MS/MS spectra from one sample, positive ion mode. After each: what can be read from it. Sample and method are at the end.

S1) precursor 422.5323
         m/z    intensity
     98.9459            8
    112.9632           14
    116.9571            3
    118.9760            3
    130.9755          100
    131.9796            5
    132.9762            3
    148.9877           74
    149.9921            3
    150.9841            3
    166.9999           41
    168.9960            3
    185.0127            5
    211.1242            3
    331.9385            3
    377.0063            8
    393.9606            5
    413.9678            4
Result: Likely inorganic or metal-containing ion. (p = 0.80). It comes off at 3.4 min.

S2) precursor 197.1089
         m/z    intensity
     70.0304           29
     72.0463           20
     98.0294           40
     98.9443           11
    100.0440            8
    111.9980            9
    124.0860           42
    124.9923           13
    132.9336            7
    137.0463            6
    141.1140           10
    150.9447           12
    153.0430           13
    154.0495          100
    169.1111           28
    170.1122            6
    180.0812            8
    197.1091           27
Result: No formula scored well. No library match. It comes off at 3.6 min.

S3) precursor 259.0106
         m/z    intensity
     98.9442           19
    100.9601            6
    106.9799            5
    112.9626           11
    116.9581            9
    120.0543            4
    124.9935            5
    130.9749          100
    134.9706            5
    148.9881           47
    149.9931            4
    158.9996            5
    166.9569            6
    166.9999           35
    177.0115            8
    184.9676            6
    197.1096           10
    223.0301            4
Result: Likely inorganic or metal-containing ion. This scan alone may not settle the call. (p = 0.76). It comes off at 3.7 min.

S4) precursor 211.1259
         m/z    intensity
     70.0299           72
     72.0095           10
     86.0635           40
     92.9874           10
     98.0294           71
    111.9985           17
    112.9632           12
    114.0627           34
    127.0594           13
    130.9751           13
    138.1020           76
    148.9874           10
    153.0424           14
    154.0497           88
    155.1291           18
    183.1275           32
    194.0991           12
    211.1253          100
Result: Losses from the precursor: NH3 to 194.0991. No formula scored well. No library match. It comes off at 3.9 min.

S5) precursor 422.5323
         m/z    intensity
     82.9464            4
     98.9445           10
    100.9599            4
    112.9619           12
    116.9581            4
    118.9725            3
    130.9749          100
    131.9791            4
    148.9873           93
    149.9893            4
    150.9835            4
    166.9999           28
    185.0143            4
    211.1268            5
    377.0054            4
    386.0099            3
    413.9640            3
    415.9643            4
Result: Likely inorganic or metal-containing ion. (p = 0.80). It comes off at 4.1 min.

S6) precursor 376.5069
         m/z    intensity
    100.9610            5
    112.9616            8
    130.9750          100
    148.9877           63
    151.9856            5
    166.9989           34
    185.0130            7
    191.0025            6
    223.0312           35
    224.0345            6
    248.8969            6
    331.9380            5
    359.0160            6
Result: Likely inorganic or metal-containing ion. This scan alone may not settle the call. (p = 0.75). It comes off at 4.1 min.

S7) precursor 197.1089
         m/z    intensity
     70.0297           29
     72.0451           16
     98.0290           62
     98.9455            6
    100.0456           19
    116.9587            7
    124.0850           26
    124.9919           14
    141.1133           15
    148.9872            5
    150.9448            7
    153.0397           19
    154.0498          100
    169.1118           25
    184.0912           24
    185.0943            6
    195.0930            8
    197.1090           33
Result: No formula scored well. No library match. It comes off at 4.2 min.

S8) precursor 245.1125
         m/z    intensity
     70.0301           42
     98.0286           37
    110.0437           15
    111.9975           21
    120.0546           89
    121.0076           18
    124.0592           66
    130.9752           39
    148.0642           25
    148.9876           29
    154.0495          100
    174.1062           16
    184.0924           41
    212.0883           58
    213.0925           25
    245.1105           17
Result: Losses from the precursor: C3H9NO2 to 154.0495. No formula scored well. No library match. It comes off at 4.4 min.

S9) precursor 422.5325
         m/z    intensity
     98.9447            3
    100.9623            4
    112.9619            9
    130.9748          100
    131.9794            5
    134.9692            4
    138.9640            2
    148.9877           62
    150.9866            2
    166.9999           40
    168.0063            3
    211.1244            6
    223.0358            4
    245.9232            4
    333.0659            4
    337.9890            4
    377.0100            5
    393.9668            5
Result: Likely inorganic or metal-containing ion. (p = 0.80). It comes off at 4.6 min.

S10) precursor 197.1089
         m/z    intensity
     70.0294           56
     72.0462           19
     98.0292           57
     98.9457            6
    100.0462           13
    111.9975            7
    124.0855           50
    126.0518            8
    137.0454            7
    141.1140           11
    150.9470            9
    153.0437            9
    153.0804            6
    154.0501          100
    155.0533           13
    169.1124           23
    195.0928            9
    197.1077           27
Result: Losses from the precursor: CO to 169.1124. No formula scored well. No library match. It comes off at 4.8 min.

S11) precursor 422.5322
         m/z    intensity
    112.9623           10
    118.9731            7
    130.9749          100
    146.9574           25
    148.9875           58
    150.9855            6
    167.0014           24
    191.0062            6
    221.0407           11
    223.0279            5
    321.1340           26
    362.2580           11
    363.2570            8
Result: Likely inorganic or metal-containing ion. This scan alone may not settle the call. (p = 0.78). It comes off at 5.2 min.

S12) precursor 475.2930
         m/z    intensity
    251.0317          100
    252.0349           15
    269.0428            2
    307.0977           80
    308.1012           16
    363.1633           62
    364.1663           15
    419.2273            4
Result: Ion formula probably C26H35N8O+. Another ion of the same compound would help confirm this. Some main peaks are unassigned, so the spectrum may be mixed. It comes off at 5.7 min.

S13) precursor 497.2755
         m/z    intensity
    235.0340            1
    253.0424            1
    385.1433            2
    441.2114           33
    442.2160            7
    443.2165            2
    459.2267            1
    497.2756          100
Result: Ion formula probably C26H34N8NaO+. This scan alone may not settle the call. (p = 0.78). It comes off at 5.7 min.
Peak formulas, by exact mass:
  441.2114: C22H26N8NaO+ (C4H8 lost)
  497.2756: C26H34N8NaO+ precursor

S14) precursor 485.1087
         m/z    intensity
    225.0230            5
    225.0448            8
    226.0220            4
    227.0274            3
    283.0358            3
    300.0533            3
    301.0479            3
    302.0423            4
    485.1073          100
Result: Likely siloxane background ion. This scan alone may not settle the call. (p = 0.93). It comes off at 5.8 min.

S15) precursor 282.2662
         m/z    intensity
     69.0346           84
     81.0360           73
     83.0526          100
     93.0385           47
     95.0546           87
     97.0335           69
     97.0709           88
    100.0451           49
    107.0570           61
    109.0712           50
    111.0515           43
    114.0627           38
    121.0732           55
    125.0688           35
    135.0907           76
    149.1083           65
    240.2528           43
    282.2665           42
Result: No formula scored well. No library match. It comes off at 6.0 min.

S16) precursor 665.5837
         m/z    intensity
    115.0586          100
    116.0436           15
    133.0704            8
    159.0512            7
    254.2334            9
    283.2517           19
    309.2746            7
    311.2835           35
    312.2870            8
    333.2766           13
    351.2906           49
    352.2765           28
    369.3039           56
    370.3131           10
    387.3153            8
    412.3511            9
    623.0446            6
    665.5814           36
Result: Ion formula probably C40H77N2O5+. This spectrum alone may not be enough to confirm it. It comes off at 6.1 min.

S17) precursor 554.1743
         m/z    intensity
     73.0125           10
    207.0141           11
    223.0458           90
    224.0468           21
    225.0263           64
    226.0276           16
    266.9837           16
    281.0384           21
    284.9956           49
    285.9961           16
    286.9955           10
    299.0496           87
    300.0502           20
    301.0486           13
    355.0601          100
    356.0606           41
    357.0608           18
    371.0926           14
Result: Ion formula probably C26H29ClN7O3S+. Another ion of the same compound would help confirm this. (p = 0.65). It comes off at 6.2 min.
Peak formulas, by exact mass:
  301.0486: C14H10ClN4O2+
  371.0926: C16H15N6O3S+

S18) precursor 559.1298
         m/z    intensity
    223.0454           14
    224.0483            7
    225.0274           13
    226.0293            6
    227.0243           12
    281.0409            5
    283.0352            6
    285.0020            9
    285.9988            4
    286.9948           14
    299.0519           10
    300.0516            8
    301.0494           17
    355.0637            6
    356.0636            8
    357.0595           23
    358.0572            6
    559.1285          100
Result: Ion formula probably C26H25ClN6NaO3S+. This scan alone may not settle the call. (p = 0.69). It comes off at 6.2 min.
Peak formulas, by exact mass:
  223.0454: C14H9NS+•
  225.0274: C10H6N2NaO3+
  285.9988: C11H6ClN3NaO3+
  299.0519: C20H11OS+
  559.1285: C26H25ClN6NaO3S+ precursor
Ranked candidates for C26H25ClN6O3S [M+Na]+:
  N#CCCN(C1CCCC1)S(=O)(=O)c1ccc(Nc2ncc3c(n2)-c2ccc(Cl)cc2NC(=O)C3)cc1 0.08
  [C-]#[N+]CCN(C1CCCC1)S(=O)(=O)c1ccc(Nc2ncc3c(n2)-c2ccc(Cl)cc2NC(=O)C3)cc1 0.03
  none of these 0.89

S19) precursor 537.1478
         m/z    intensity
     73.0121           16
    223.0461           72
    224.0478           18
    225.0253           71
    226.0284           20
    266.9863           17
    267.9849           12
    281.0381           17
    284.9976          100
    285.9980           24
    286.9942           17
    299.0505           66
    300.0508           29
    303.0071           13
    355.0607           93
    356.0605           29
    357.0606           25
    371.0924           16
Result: Ion formula probably C26H26ClN6O3S+. Another ion of the same compound would help confirm this. (p = 0.64). It comes off at 6.2 min.
Peak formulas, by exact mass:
  225.0253: C10H10ClN2S+
  299.0505: C14H16ClO3S+
  355.0607: C15H11N6O3S+
  356.0605: C19H10N5OS+
  371.0924: C16H15N6O3S+

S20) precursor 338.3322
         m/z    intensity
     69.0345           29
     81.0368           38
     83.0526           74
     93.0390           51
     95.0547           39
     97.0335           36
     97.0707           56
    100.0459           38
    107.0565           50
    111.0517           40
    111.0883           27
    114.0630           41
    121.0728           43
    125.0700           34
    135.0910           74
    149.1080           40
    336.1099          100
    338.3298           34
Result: No formula scored well. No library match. It comes off at 6.8 min.

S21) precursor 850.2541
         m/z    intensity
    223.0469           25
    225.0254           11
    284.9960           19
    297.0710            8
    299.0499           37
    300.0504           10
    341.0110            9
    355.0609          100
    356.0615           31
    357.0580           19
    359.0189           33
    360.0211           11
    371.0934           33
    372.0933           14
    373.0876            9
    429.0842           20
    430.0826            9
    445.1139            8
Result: Ion formula probably C42H44NO18+. Another ion of the same compound would help confirm this. (p = 0.77). It comes off at 7.7 min.
Peak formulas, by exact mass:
  223.0469: C10H9NO5+•
  284.9960: C6H7NO12+•
  429.0842: C24H15NO7+•
  430.0826: C13H20NO15+
  445.1139: C22H21O10+

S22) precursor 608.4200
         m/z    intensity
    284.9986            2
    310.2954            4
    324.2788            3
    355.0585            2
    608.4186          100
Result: Ion formula probably C31H64NO6P2+. This scan alone may not settle the call. It comes off at 7.9 min.

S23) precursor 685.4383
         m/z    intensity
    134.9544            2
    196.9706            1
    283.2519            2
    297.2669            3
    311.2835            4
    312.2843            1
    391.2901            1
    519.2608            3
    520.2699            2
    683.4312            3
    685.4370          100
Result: Ion formula probably C42H63NaO4P+. Another ion of the same compound would help confirm this. It comes off at 8.2 min.

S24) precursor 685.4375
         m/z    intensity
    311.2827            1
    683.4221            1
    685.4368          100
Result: Ion formula C42H63NaO4P+; adduct and structure open. Another ion of the same compound would help confirm this. It comes off at 8.2 min.

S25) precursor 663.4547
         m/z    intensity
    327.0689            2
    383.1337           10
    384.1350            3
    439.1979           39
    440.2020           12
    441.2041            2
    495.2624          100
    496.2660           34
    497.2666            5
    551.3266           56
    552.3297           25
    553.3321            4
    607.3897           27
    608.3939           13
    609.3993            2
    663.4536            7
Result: Ion formula C42H64O4P+; adduct and structure open. This scan alone may not settle the call. It comes off at 8.4 min.

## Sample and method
Instrument: impact HD
Run type: pooled QC
Data set: Human Skin Microbiome Isolates
Tags: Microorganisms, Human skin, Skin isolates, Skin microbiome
